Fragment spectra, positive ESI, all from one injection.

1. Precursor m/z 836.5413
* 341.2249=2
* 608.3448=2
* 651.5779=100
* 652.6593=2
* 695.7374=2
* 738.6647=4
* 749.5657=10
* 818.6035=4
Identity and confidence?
Composition C46H79NO10P+; not identified further. This scan alone may not settle the call. Retention 20.5 min.

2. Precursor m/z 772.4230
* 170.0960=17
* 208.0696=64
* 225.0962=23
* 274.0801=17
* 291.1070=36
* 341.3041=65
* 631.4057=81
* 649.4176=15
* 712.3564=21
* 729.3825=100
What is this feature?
Precursor loses C2H8NO4P to 631.4057. Small ions: 170.0960 C12H12N+. Retention 29.8 min.

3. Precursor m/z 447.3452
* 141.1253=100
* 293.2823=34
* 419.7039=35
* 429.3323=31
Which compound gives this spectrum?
Tentative composition C28H47O4+. Retention 59.8 min.

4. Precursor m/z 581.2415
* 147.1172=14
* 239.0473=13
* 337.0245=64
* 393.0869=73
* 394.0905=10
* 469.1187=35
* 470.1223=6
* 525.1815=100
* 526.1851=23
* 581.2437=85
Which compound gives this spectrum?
Precursor loses C4H8 to 525.1815. Small ions: 147.1172 C11H15+. Retention 22.2 min.

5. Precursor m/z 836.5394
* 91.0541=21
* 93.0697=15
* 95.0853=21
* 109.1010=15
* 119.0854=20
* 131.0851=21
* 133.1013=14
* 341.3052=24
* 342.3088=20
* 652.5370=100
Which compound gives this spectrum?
Composition C46H79NO10P+; not identified further. Confidence 0.97. Retention 48.4 min.
Fragment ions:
- 91.0541 C7H7+
- 93.0697 C7H9+
- 95.0853 C7H11+
- 109.1010 C8H13+
- 119.0854 C9H11+
- 131.0851 C10H11+
- 133.1013 C10H13+
- 341.3052 C21H41O3+

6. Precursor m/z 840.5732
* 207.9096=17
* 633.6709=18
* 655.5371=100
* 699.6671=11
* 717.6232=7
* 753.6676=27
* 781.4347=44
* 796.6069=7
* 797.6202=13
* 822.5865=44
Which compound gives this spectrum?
Tentative composition C46H83NO10P+. This scan alone may not settle the call. Much of the strong signal is not assigned to this ion. Retention 26.5 min.

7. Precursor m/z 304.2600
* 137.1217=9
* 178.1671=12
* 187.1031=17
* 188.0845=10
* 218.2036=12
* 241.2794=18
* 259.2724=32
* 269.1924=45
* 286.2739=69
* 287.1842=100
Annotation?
Tentative composition C18H35NNaO+. This ion alone may not settle the call. Retention 34.9 min.

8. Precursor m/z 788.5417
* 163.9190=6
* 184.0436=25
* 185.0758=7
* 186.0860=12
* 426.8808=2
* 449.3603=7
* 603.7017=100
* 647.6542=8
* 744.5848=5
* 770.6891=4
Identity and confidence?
Composition C42H79NO10P+; not identified further. This scan alone may not settle the call. Retention 52.7 min.

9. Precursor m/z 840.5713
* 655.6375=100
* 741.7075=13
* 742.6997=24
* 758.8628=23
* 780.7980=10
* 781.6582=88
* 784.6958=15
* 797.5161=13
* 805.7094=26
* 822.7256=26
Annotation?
Tentative composition C46H83NO10P+. Retention 60.8 min.

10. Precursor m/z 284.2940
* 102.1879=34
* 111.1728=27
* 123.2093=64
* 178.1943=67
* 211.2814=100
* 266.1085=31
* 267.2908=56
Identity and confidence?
Likely formula C18H37NO ([M+H]+, ion C18H38NO+). Retention 56.7 min.

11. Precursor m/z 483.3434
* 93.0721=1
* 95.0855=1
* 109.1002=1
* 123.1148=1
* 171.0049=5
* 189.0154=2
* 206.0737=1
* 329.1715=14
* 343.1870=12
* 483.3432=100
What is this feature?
Tentatively 2-O-(8-methylnonyl) 1-O-undecyl benzene-1,2-dicarboxylate, CCCCCCCCCCCOC(=O)c1ccccc1C(=O)OCCCCCCCC(C)C or a related isomer (C29H48O4, [M+Na]+). Likely class: Benzene and substituted derivatives. Confidence 0.52. Retention 47.2 min.
Fragment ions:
- 95.0855 C7H11+
- 109.1002 C8H13+
- 189.0154 C8H6NaO4+
- 329.1715 C18H26NaO4+
- 343.1870 C19H28NaO4+
- 483.3432 C29H48NaO4+ precursor
Candidates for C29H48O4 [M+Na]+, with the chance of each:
- 1-O-decyl 2-O-undecyl benzene-1,2-dicarboxylate, CCCCCCCCCCCOC(=O)c1ccccc1C(=O)OCCCCCCCCCC (0.27)
- 1-O-decyl 2-O-(9-methyldecyl) benzene-1,2-dicarboxylate, CCCCCCCCCCOC(=O)c1ccccc1C(=O)OCCCCCCCCC(C)C (0.10)
- CC(C)CCCCCCCCOC(=O)c1ccccc1C(=O)OCCCCCCCC(C)C (0.07)
- 2-O-(8-methylnonyl) 1-O-undecyl benzene-1,2-dicarboxylate, CCCCCCCCCCCOC(=O)c1ccccc1C(=O)OCCCCCCCC(C)C (0.05)
- other (0.51)

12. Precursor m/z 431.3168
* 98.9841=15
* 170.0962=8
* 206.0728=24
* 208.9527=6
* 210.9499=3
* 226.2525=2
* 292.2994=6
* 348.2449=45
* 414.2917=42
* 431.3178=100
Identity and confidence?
Precursor loses NH3 to 414.2917. Small ions: 170.0962 C12H12N+. Formula candidates: C27H44ClN2+ 0.34. Retention 38.6 min.

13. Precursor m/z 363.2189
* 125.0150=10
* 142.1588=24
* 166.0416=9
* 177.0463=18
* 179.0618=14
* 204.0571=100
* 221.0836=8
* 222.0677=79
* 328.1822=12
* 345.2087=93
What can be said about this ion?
Likely formula C21H31ClN2O ([M+H]+, ion C21H32ClN2O+). Confidence 0.76. Retention 19.4 min.
Fragment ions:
- 125.0150 C7H6Cl+
- 142.1588 C9H20N+
- 166.0416 C9H9ClN+
- 177.0463 C11H10Cl+
- 179.0618 C11H12Cl+
- 204.0571 C12H11ClN+
- 221.0836 C12H14ClN2+
- 222.0677 C12H13ClNO+
- 328.1822 C21H27ClN+ (loss of H2O + NH3)
- 345.2087 C21H30ClN2+ (loss of H2O)

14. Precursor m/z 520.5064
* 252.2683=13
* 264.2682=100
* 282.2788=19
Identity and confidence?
Probably Cer 34:1;O2, C34H67NO3, as [M+H-H2O]+. Confidence 0.75. Retention 55.5 min.
Fragment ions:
- 252.2683 C17H34N+
- 264.2682 C18H34N+
- 282.2788 C18H36NO+

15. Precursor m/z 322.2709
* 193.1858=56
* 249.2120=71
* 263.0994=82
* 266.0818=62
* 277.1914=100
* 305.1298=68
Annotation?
Composition C18H37NNaO2+; not identified further. This ion alone may not settle the call. Retention 17.5 min.

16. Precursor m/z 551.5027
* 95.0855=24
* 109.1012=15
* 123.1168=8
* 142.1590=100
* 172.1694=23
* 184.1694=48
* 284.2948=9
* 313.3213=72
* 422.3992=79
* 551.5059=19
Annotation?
Tentative composition C35H67O4+. This scan alone may not settle the call. Much of the strong signal is not assigned to this ion. Retention 56.5 min.

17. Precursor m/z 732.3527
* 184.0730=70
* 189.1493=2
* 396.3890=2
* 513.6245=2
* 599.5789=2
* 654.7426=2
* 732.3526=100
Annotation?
Formula candidates: C36H55NNaO13+ 0.09. Retention 62.0 min.

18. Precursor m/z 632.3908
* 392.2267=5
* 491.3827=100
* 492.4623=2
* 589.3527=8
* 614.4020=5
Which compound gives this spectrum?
Composition C32H59NO9P+; not identified further. This scan alone may not settle the call. Retention 24.9 min.

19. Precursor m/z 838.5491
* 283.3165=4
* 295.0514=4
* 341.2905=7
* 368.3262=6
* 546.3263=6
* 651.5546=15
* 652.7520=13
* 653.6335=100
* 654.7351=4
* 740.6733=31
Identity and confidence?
Tentative composition C46H79NO10P+. The selected precursor is its M+2 isotope peak. Retention 52.5 min.

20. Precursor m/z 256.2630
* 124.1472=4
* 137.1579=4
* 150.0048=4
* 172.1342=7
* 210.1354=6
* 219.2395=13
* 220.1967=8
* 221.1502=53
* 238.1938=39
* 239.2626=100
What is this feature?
Tentative composition C16H34NO+. This scan alone may not settle the call. Retention 19.5 min.

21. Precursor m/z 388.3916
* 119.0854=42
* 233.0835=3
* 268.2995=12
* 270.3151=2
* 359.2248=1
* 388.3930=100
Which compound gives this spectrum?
Likely formula C27H50N ([M]+, ion C27H50N+). Confidence 0.83. Retention 23.3 min.
Fragment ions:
- 119.0854 C9H11+
- 268.2995 C18H38N+
- 270.3151 C18H40N+
- 388.3930 C27H50N+ precursor
Candidates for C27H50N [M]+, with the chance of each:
- (4-ethylphenyl)methyl-hexadecyl-dimethylazanium, CCCCCCCCCCCCCCCC[N+](C)(C)Cc1ccc(CC)cc1 (0.30)
- other (0.70)

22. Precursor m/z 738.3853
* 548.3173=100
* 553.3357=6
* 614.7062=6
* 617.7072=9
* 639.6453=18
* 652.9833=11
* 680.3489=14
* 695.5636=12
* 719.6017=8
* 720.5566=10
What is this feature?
[M+K]+ of C42H57N3O6; best candidate, uncertain: Antioxidant TH-1790, Cc1cc(C(C)(C)C)c(O)c(C)c1Cn1c(=O)n(Cc2c(C)cc(C(C)(C)C)c(O)c2C)c(=O)n(Cc2c(C)cc(C(C)(C)C)c(O)c2C)c1=O. This ion alone may not settle the call. Confidence 0.57. Retention 29.4 min.
Fragment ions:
- 548.3173 C37H42NO3+
- 680.3489 C41H53KO6+•

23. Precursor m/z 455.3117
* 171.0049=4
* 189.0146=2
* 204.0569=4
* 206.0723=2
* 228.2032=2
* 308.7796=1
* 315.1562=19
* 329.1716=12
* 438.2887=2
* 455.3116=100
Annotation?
Likely formula C27H44O4 ([M+Na]+, ion C27H44NaO4+). Likely class: Benzene and substituted derivatives. Confidence 0.79. Retention 39.9 min.
Fragment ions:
- 315.1562 C17H24NaO4+
- 329.1716 C18H26NaO4+
- 455.3116 C27H44NaO4+ precursor
Candidates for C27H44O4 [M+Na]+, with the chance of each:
- 2-O-decyl 1-O-nonyl benzene-1,2-dicarboxylate, CCCCCCCCCCOC(=O)c1ccccc1C(=O)OCCCCCCCCC (0.45)
- CC(C)CCCCCCCOC(=O)c1ccccc1C(=O)OCCCCCCC(C)C (0.08)
- 2-O-(8-methylnonyl) 1-O-nonyl benzene-1,2-dicarboxylate, CCCCCCCCCOC(=O)c1ccccc1C(=O)OCCCCCCCC(C)C (0.05)
- 1-O-decyl 2-O-(7-methyloctyl) benzene-1,2-dicarboxylate, CCCCCCCCCCOC(=O)c1ccccc1C(=O)OCCCCCCC(C)C (0.03)
- other (0.39)

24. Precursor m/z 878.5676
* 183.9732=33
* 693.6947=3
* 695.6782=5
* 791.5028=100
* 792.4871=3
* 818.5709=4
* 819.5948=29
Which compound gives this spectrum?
Probably PC 44:12, C52H80NO8P, as [M+H]+. This scan alone may not settle the call. Confidence 0.86. Retention 46.7 min.

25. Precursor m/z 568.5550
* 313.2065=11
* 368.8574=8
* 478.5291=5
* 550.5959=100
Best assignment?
Reads as inorganic or metal-containing ion. Confidence 0.65. Retention 58.4 min.

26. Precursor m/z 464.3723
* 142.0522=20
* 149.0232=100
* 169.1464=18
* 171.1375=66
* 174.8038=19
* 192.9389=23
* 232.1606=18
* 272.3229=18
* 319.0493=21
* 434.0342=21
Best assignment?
Likely formula C28H46O4 ([M+NH4]+, ion C28H50NO4+). Confidence 0.70. Retention 38.3 min.
Fragment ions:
- 149.0232 C8H5O3+
- 171.1375 C10H19O2+
Candidates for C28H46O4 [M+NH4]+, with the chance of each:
- Didecyl phthalate, CCCCCCCCCCOC(=O)c1ccccc1C(=O)OCCCCCCCCCC (0.30)
- other (0.70)

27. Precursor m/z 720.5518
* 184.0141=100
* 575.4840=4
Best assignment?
Tentative composition C39H79NO8P+. This scan alone may not settle the call. Retention 51.9 min.

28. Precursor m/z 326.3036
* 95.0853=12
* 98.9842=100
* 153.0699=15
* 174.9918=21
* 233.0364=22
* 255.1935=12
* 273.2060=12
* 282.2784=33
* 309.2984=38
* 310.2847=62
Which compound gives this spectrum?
Tentative composition C20H40NO2+. Much of the strong signal is not assigned to this ion. Retention 23.4 min.

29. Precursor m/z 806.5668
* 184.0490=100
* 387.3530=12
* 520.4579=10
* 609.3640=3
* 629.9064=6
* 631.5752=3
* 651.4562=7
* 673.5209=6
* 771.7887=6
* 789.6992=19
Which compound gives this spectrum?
Tentative composition C46H81NO8P+. Confidence 0.72. Retention 49.7 min.
Fragment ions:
- 673.5209 C45H69O4+

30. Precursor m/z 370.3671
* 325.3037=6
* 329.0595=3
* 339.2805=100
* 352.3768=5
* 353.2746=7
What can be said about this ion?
Tentative composition C23H48NO2+. This scan alone may not settle the call. Much of the strong signal is not assigned to this ion. Retention 38.9 min.

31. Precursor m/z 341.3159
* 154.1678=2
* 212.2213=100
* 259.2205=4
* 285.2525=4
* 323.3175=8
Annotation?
Composition C20H41N2O2+; not identified further. This scan alone may not settle the call. Much of the strong signal is not assigned to this ion. Retention 17.4 min.

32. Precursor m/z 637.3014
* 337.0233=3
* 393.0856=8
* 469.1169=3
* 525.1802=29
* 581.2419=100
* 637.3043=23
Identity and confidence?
Tentative composition C33H51O8P2+. This scan alone may not settle the call. Confidence 0.64. Retention 50.9 min.
Fragment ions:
- 393.0856 C15H23O8P2+
- 525.1802 C25H35O8P2+
- 581.2419 C29H43O8P2+ (loss of C4H8)
- 637.3043 C33H51O8P2+ precursor
Candidates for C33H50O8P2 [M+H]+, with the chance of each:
- CC(C)(C)c1ccc(OP2(=O)OCC3(CO2)COP(=O)(Oc2ccc(C(C)(C)C)cc2C(C)(C)C)OC3)c(C(C)(C)C)c1 (0.34)
- other (0.66)

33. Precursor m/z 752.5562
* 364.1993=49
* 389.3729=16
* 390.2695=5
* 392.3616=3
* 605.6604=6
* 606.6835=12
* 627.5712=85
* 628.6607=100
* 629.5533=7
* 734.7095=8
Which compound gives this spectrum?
Tentative composition C43H79NO7P+. Confidence 0.70. Retention 57.4 min.
Fragment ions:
- 627.5712 C42H75O3+

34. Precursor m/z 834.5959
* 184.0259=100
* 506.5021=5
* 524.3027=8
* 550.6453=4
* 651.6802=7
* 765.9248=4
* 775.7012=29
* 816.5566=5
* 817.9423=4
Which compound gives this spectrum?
Probably PC 38:3, C46H86NO8P, as [M+Na]+. This ion alone may not settle the call. Confidence 0.80. Retention 55.8 min.

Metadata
Species: Mus musculus
Acquired on: LTQ Orbitrap Velos
Preparation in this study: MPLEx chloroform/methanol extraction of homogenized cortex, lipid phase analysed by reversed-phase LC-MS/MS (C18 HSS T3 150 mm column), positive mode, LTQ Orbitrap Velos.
This injection: strain: C57BL/6J; treatment: mock (PBS); material: brain cortex; extract: MPLEx chloroform/methanol, lipid phase; method: LC-MS/MS lipidomics, positive mode, C18 150 mm; time: 2 days
Data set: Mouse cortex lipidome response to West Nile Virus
